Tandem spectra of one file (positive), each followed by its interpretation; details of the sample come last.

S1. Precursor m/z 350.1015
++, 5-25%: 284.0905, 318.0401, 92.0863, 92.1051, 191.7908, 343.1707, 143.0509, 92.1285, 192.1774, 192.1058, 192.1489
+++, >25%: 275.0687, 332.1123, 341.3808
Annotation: Precursor loses C2H5NO2 to 275.0687. Eluted at 1.9 min.

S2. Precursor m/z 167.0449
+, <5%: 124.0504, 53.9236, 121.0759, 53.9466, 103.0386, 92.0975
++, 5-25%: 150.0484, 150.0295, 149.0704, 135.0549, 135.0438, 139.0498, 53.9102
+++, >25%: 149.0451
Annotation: Unknown. Eluted at 1.3 min.

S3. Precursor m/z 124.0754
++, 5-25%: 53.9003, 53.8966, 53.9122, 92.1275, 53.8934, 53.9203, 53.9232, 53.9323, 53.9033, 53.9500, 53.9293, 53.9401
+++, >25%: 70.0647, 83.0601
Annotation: The ion is C7H10NO+. Much of the strong signal is not assigned to this ion. Eluted at 1.1 min.

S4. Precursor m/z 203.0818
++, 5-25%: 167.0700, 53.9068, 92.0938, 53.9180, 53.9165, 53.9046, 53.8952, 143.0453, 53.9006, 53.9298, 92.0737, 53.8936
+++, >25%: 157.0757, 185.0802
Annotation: C11H11N2O2+; most likely C11H10N2O2 as [M+H]+. No structure assigned. This scan alone may not settle the call. Eluted at 1.6 min.
Assigned peaks: 157.0757: C10H9N2+ loss of CH2O2

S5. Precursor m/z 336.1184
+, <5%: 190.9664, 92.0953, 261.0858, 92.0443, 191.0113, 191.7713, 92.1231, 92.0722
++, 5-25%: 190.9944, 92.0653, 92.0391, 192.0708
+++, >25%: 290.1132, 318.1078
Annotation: C15H18N3O6+; most likely C15H17N3O6 as [M+H]+. No structure assigned. Eluted at 2.2 min.
Assigned peaks: 318.1078: C15H16N3O5+ loss of H2O; 290.1132: C14H16N3O4+ loss of CH2O2; 261.0858: C13H13N2O4+ loss of C2H5NO2

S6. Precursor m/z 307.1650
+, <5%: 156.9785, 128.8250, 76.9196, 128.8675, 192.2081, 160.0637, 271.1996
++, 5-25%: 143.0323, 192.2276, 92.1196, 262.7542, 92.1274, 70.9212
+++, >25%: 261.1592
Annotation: Best ion formula, uncertain: C16H23N2O4+. Eluted at 3.0 min.
Assigned peaks: 261.1592: C15H21N2O2+ loss of CH2O2

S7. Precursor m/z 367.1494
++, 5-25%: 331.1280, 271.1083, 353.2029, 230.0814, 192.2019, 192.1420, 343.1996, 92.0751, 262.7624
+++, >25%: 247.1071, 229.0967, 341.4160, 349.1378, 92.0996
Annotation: [M+H]+ of C17H22N2O7, probably Tryptophan 2-C-mannoside, NC(Cc1c(C2OC(CO)C(O)C(O)C2O)[nH]c2ccccc12)C(=O)O. Eluted at 3.1 min.

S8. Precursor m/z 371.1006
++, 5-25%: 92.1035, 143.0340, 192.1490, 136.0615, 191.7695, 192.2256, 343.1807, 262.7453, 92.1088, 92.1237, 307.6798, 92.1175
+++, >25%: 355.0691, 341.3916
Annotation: Not annotated. Eluted at 1.3 min.

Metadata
Species: Homo sapiens
MS platform: LTQ Orbitrap
Method: positive ionization, DDA, LTQ Orbitrap
Material: urine
Time: 24 h
Treatment: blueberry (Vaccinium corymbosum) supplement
Data set: FBMN Bilberry Blueberry Intervention Human Trial Urine
Accession: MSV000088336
